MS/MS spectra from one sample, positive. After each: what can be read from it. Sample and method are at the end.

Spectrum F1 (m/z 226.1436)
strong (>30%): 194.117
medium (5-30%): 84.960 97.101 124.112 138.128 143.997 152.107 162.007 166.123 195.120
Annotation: Tentative composition C12H20NO3+. Confidence 0.70. RT = 2.7 min.
Assigned peaks: 97.101 = C7H13+ (loss of C5H7NO3); 124.112 = C8H14N+ (loss of C4H6O3); 138.128 = C9H16N+ (loss of C3H4O3); 152.107 = C9H14NO+ (loss of C3H6O2); 166.123 = C10H16NO+ (loss of C2H4O2); 194.117 = C11H16NO2+ (loss of CH4O)

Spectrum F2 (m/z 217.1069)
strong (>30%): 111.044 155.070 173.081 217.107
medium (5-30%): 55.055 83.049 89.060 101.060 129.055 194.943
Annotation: [M+H]+ of C10H16O5; best candidate, uncertain: Lactone G (AA-DEG), O=C1CCCCC(=O)OCCOCCO1. Confidence 0.62. RT = 2.7 min.
Assigned peaks: 55.055 = C4H7+ (loss of C6H10O5); 83.049 = C5H7O+ (loss of C5H10O4); 89.060 = C4H9O2+ (loss of C6H8O3); 101.060 = C5H9O2+ (loss of C5H8O3); 111.044 = C6H7O2+ (loss of C4H10O3); 129.055 = C6H9O3+ (loss of C4H8O2); 155.070 = C8H11O3+ (loss of C2H6O2); 173.081 = C8H13O4+ (loss of C2H4O); 217.107 = C10H17O5+ (precursor)
Candidates for C10H16O5 [M+H]+, with the chance of each: 0.62 Lactone G (AA-DEG), O=C1CCCCC(=O)OCCOCCO1; 0.38 not listed

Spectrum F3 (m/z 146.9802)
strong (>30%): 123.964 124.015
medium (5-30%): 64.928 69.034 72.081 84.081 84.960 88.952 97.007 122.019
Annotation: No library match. Formula: undetermined. RT = 2.7 min

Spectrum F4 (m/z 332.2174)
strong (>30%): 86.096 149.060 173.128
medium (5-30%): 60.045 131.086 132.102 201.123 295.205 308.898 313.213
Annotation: [M+H]+ of C15H29N3O5; a weak lead is Ser-Ile-Leu, CCC(C)C(NC(=O)C(N)CO)C(=O)NC(CC(C)C)C(=O)O or something close to it. Likely class: Carboxylic acids and derivatives. Confidence 0.50. RT = 2.7 min.
Assigned peaks: 60.045 = C2H6NO+; 86.096 = C5H12N+; 131.086 = C10H11+; 132.102 = C6H14NO2+; 149.060 = C9H9O2+ (loss of C6H21N3O3); 173.128 = C8H17N2O2+ (loss of C7H13NO3); 201.123 = C9H17N2O3+ (loss of C6H13NO2)
Candidates for C15H29N3O5 [M+H]+, with the chance of each: 0.16 Ser-Ile-Ile, CCC(C)C(NC(=O)C(NC(=O)C(N)CO)C(C)CC)C(=O)O; 0.10 Ser-Ile-Leu, CCC(C)C(NC(=O)C(N)CO)C(=O)NC(CC(C)C)C(=O)O; 0.04 Ser-Leu-Leu, CC(C)CC(NC(=O)C(CC(C)C)NC(=O)C(N)CO)C(=O)O; 0.04 Ser-Leu-Ile, CCC(C)C(NC(=O)C(CC(C)C)NC(=O)C(N)CO)C(=O)O; 0.66 not listed

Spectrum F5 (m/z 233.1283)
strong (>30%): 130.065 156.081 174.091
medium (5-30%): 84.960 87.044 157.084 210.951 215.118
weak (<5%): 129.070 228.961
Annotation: [M+H]+ of C13H16N2O2; best candidate, uncertain: N-acetyl-l-tryptophanol, CC(=O)NC(CO)Cc1c[nH]c2ccccc12. Confidence 0.60. RT = 2.8 min.
Assigned peaks: 87.044 = C4H7O2+ (loss of C9H10N2); 130.065 = C9H8N+ (loss of C4H9NO2); 156.081 = C11H10N+ (loss of C2H7NO2); 174.091 = C11H12NO+ (loss of C2H5NO); 215.118 = C13H15N2O+ (loss of H2O)
Candidates for C13H16N2O2 [M+H]+, with the chance of each: 0.60 N-acetyl-l-tryptophanol, CC(=O)NC(CO)Cc1c[nH]c2ccccc12; 0.40 not listed

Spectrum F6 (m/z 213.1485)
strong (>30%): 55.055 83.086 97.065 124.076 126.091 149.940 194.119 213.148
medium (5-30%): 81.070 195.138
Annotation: The ion is C12H21O3+. Confidence 0.99. RT = 2.8 min.
Assigned peaks: 55.055 = C4H7+ (loss of C8H14O3); 81.070 = C6H9+ (loss of C6H12O3); 83.086 = C6H11+ (loss of C6H10O3); 97.065 = C6H9O+ (loss of C6H12O2); 195.138 = C12H19O2+ (loss of H2O); 213.148 = C12H21O3+ (precursor)

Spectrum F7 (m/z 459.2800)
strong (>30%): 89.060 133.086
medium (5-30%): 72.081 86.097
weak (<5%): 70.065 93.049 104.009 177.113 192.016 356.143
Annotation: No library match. Formula: undetermined. Fragments with one fitting formula: 133.086 C6H13O3+, 89.060 C4H9O2+, 86.097 C5H12N+, 72.081 C4H10N+. Possible markers: 133.086 (polyethylene glycol unit), 89.060 (polyethylene glycol unit), 86.097 (leucine or isoleucine immonium). RT = 2.8 min

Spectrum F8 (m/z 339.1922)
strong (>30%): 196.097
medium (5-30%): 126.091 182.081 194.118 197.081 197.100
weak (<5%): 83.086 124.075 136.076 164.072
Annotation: Tentative composition C20H28NaO3+. Another ion of the same compound would help confirm this. Some main peaks are unassigned, so the spectrum may be mixed. RT = 2.8 min

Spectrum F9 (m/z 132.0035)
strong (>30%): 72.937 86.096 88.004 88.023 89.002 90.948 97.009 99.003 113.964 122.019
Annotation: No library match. Formula: undetermined. RT = 2.8 min

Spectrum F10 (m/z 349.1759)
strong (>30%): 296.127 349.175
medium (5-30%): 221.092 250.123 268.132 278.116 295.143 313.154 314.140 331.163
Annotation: Likely metal adduct ion. Confidence 0.53. RT = 2.8 min

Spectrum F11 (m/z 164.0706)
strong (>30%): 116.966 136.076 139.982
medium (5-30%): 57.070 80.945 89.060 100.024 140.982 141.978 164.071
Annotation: The ion is C9H10NO2+. Another ion of the same compound would help confirm this. Some main peaks are unassigned, so the spectrum may be mixed. RT = 2.8 min

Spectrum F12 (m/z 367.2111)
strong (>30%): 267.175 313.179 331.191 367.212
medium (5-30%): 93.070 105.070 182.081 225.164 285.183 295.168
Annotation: Ion C20H31O6+, likely [M+H]+ of C20H30O6; structure open. Confidence 0.71. RT = 2.8 min.
Assigned peaks: 93.070 = C7H9+; 105.070 = C8H9+; 225.164 = C17H21+ (loss of C3H10O6); 267.175 = C19H23O+ (loss of CH8O5); 313.179 = C20H25O3+ (loss of 3 H2O); 331.191 = C20H27O4+ (loss of 2 H2O); 367.212 = C20H31O6+ (precursor)

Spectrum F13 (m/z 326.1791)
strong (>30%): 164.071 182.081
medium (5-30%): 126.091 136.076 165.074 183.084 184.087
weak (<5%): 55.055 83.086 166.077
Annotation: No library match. Formula candidates: C17H28NO3S+ 0.14. Fragments with one fitting formula: 136.076 C8H10NO+, 126.091 C7H12NO+. RT = 2.8 min

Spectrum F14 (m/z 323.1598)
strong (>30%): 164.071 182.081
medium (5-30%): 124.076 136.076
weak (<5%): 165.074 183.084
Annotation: Tentative composition C16H23N2O5+. Confidence 0.51. RT = 2.9 min.
Assigned peaks: 124.076 = C7H10NO+ (loss of C9H13NO4); 136.076 = C8H10NO+ (loss of C8H13NO4); 164.071 = C9H10NO2+ (loss of C7H13NO3); 182.081 = C9H12NO3+ (loss of C7H11NO2)

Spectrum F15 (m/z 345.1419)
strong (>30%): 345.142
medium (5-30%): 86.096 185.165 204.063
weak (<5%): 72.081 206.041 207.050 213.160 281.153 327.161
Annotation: Tentative composition C14H17N8O3+. May be an in-source fragment. Confidence 0.78. RT = 2.9 min.
Assigned peaks: 72.081 = C4H10N+; 86.096 = C5H12N+; 204.063 = C7H6N7O+ (loss of C7H11NO2); 345.142 = C14H17N8O3+ (precursor)

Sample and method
Sample origin: Mus musculus
Acquired on: Q Exactive
Preparation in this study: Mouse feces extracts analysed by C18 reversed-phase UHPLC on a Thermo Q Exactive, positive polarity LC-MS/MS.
Genotype: wild type
Material: feces
Medium: high-fat diet
Dataset: SEED - Fpr1
Tags: Type 2 Diabetes, High Fat Diet, Metabolomics, Fpr1
